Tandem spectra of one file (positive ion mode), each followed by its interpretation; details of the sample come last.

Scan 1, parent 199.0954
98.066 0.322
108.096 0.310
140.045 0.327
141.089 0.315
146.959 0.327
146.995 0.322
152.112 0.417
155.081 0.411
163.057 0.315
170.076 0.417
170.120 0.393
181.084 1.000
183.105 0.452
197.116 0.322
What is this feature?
Precursor loses H2O to 181.084. Small ions: 140.045 C5H6N3O2+. Retention time: 1.6 min.

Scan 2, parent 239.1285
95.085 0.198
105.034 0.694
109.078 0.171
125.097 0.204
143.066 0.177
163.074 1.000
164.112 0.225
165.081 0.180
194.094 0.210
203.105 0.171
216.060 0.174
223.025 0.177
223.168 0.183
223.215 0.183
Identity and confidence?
Ion formula probably C13H19O4+. Much of the strong signal is not assigned to this ion. Retention time: 1.6 min.

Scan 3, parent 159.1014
97.065 0.450 = C6H9O+ (C2H6O2 lost)
98.062 0.068
99.080 0.211 = C6H11O+ (C2H4O2 lost)
113.094 0.103
114.102 0.073
115.109 0.106
123.080 0.135 = C8H11O+ (2 H2O lost)
125.060 0.098 = C7H9O2+ (CH6O lost)
135.030 0.067
139.058 0.072
141.091 1.000 = C8H13O2+ (H2O lost)
141.119 0.090
142.094 0.109
159.102 0.162 = C8H15O3+ precursor
What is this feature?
Composition C8H15O3+; not identified further. A better scan would help confirm this. Retention time: 1.7 min.

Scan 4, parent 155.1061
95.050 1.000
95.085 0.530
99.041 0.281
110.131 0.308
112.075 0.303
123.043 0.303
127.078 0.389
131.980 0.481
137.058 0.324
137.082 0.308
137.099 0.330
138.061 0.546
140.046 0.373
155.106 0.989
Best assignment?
Ion formula probably C9H15O2+. Retention time: 1.7 min.

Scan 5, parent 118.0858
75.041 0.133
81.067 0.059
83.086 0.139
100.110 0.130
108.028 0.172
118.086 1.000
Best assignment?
Composition C5H12NO2+; not identified further. A better scan would help confirm this. Retention time: 1.7 min.

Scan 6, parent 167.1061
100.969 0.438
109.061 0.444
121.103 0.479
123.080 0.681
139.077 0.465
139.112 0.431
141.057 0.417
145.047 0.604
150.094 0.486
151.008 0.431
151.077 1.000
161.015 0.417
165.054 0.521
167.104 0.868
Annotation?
Precursor loses CO to 139.112. Retention time: 1.7 min.

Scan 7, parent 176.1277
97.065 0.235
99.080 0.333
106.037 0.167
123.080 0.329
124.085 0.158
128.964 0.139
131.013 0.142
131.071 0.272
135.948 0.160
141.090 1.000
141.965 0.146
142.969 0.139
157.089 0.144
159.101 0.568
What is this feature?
Composition C8H18NO3+; not identified further. Retention time: 1.7 min.

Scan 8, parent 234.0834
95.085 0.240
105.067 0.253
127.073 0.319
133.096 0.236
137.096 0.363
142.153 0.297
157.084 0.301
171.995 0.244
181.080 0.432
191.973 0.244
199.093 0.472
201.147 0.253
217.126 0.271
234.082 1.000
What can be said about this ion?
Unknown. Retention time: 1.8 min.

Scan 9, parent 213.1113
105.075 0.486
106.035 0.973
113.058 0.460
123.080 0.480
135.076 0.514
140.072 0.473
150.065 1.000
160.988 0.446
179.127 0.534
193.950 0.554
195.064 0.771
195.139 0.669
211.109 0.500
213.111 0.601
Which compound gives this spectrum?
Ion formula probably C11H17O4+. A better scan would help confirm this. Much of the strong signal is not assigned to this ion. Retention time: 1.8 min.

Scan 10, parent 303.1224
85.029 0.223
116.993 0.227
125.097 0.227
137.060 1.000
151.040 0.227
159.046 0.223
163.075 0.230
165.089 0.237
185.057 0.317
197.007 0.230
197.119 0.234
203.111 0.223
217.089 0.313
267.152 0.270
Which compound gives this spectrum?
Ion formula probably C17H19O5+. A better scan would help confirm this. Much of the strong signal is not assigned to this ion. Retention time: 1.8 min.

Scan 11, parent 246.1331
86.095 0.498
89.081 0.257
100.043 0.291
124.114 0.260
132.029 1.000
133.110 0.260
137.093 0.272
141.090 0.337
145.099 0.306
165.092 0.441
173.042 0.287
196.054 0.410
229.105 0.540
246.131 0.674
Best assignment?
Precursor loses NH3 to 229.105. Retention time: 1.8 min.

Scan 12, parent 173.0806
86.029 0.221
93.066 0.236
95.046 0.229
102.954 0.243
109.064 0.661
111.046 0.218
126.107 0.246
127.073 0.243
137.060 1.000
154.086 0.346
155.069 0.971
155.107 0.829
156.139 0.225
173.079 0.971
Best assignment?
Composition C8H13O4+; not identified further. Retention time: 1.8 min.

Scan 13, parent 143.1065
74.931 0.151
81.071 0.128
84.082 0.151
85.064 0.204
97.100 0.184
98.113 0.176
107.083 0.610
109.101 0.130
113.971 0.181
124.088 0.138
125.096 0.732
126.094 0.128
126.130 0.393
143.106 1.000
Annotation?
Precursor loses H2O to 125.096, CH2O2 to 97.100. Small ions: 109.101 C8H13+, 81.071 C6H9+. Retention time: 1.9 min.

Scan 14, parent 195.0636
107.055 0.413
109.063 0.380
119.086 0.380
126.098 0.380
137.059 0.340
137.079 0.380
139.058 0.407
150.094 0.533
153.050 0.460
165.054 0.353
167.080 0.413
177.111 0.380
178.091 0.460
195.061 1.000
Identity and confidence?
Precursor loses CH2O to 165.054, C3H2O3 to 109.063. Retention time: 1.9 min.

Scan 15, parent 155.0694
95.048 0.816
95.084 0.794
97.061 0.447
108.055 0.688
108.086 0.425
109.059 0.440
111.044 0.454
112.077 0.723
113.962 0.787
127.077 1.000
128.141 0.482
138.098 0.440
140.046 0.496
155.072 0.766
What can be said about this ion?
Precursor loses C2H4O2 to 95.048. Retention time: 1.9 min.

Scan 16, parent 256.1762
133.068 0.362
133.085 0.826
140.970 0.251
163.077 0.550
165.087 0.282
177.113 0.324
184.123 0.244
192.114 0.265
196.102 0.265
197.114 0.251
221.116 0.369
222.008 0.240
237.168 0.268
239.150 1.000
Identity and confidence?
Precursor loses NH3 to 239.150. Retention time: 1.9 min.

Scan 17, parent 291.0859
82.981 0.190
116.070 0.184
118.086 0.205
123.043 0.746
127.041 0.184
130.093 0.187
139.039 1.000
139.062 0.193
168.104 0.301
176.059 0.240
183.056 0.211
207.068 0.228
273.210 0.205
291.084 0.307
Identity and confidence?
Ion formula probably C15H15O6+. Much of the strong signal is not assigned to this ion. Retention time: 1.9 min.

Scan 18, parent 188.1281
75.027 0.092
86.069 0.037
97.101 0.055 = C7H13+ (C2H5NO3 lost)
99.079 0.126
111.042 0.036
115.112 0.407 = C7H15O+ (C2H3NO2 lost)
127.072 0.054
142.123 0.617 = C8H16NO+ (CH2O2 lost)
143.127 0.062
151.080 0.039
169.085 0.070
170.089 0.044
171.101 0.085 = C9H15O3+ (NH3 lost)
188.128 1.000 = C9H18NO3+ precursor
What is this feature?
Ion C9H18NO3+, likely [M+H]+ of C9H17NO3; structure open. A better scan would help confirm this. Retention time: 1.9 min.

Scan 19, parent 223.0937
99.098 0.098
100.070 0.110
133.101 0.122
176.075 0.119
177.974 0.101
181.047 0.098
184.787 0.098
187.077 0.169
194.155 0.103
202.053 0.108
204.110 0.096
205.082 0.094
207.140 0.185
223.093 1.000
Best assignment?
Ion formula probably C10H16NaO4+. A better scan would help confirm this. Retention time: 1.9 min.

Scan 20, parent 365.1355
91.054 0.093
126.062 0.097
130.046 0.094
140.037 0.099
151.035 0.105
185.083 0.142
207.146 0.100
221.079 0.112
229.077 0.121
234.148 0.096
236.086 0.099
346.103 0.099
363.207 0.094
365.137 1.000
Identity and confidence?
Ion formula probably C20H22NaO5+. This ion alone may not settle the call. Retention time: 2.0 min.

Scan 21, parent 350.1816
172.059 0.192
183.103 0.112 = C13H13N+•
185.081 0.243 = C9H13O4+ (C6H15NO4 lost)
186.084 0.208
188.128 0.111 = C9H18NO3+ (C6H10O5 lost)
200.054 0.159
218.064 0.296
266.137 0.284
268.147 0.113
314.159 0.590 = C15H24NO6+ (2 H2O lost)
315.164 0.207
332.169 1.000 = C15H26NO7+ (H2O lost)
333.174 0.246
350.182 0.385
What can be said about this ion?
Ion formula probably C15H28NO8+. Retention time: 2.0 min.

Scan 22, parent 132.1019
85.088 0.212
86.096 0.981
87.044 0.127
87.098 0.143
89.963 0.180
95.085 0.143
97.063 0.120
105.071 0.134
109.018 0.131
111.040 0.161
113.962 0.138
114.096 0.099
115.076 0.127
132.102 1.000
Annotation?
Ion C6H14NO2+, likely [M+H]+ of C6H13NO2; structure open. Retention time: 2.0 min.

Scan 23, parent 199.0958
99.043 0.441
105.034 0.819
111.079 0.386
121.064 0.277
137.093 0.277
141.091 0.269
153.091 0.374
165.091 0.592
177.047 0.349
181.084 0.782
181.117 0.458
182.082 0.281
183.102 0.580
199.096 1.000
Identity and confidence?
Ion formula probably C10H15O4+. Retention time: 2.0 min.

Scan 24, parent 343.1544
105.033 0.379 = C7H5O+
105.073 0.070
106.034 0.083
132.101 0.110
133.087 0.159
144.137 0.202
159.084 0.071
163.075 1.000 = C10H11O2+ (C10H12O3 lost)
164.077 0.103
172.055 0.072
181.048 0.074
183.099 0.117
298.175 0.090
341.268 0.081
Best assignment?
Likely Di(propylene glycol) dibenzoate, CC(COCC(C)OC(=O)c1ccccc1)OC(=O)c1ccccc1 or a close isomer (C20H22O5, [M+H]+). Class: Benzene and substituted derivatives. Retention time: 2.0 min.
Chance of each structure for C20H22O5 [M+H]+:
  Di(propylene glycol) dibenzoate, CC(COCC(C)OC(=O)c1ccccc1)OC(=O)c1ccccc1 0.43
  2-(2-benzoyloxypropoxy)propyl benzoate, CC(COC(=O)c1ccccc1)OCC(C)OC(=O)c1ccccc1 0.06
  3-(3-benzoyloxypropoxy)propyl benzoate, O=C(OCCCOCCCOC(=O)c1ccccc1)c1ccccc1 0.05
  something else 0.46

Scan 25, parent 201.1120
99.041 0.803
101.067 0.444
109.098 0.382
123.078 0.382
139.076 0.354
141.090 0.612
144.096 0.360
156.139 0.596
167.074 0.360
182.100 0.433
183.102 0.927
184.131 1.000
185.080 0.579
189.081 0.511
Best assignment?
Ion formula probably C10H17O4+. Much of the strong signal is not assigned to this ion. Retention time: 2.0 min.

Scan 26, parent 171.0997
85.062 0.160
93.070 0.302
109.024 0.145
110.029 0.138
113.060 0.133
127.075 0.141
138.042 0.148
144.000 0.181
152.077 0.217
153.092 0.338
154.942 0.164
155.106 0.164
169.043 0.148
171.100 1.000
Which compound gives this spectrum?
Small ions: 113.060 C6H9O2+, 93.070 C7H9+. Retention time: 2.0 min.

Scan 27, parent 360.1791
93.918 0.041
105.033 0.165 = C7H5O+
144.143 0.039
163.076 1.000 = C10H11O2+ (C10H15NO3 lost)
164.077 0.189
165.089 0.055
181.049 0.124 = C9H9O4+ (C11H17NO lost)
182.049 0.045
194.948 0.045
199.094 0.041
212.139 0.041
216.092 0.066
343.147 0.047
344.153 0.046
What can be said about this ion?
Composition C20H26NO5+; not identified further. A better scan would help confirm this. Retention time: 2.1 min.

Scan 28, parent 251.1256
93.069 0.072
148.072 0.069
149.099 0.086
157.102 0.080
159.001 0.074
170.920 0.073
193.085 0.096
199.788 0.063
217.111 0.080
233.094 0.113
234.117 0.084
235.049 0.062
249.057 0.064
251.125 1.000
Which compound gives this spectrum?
Ion formula probably C12H20NaO4+. A better scan would help confirm this. Retention time: 2.1 min.

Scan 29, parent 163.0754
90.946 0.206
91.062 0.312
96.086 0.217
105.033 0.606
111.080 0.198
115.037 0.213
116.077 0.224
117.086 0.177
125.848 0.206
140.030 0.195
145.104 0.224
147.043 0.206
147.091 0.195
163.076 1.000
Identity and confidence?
Ion C10H11O2+, likely [M+H]+ of C10H10O2; structure open. Retention time: 2.1 min.

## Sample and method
Organism: Homo sapiens
Instrument: maXis
Preparation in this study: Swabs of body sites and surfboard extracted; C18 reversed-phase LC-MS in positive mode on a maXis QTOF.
This injection: material: skin swab: Ear; method: C18 reversed phase, positive mode, maXis
Title: Surferbiome Ireland
Keywords: surfer, american gut
